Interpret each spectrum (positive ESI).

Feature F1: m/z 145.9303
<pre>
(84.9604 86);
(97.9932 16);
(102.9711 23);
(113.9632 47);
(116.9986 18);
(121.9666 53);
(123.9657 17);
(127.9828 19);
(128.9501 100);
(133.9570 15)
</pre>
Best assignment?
Likely inorganic or metal-containing ion. Confidence 0.65. Elutes at 901 s.

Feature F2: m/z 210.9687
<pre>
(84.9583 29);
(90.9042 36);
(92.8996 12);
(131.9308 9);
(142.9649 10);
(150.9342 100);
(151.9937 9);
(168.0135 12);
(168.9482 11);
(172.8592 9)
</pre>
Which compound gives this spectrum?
Likely inorganic or metal-containing ion. Confidence 0.65. Elutes at 901 s.

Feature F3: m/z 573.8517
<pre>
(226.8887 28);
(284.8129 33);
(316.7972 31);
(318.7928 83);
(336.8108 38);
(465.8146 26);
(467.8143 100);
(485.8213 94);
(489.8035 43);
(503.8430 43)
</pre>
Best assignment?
Likely inorganic or metal-containing ion. Confidence 0.65. Elutes at 901 s.

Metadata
Instrument: maXis 4G
Run type: blank
Study: Nobel twin study blood plasma
Tags: blood, serum, twins, NAFLD, Cirrhosis
Accession: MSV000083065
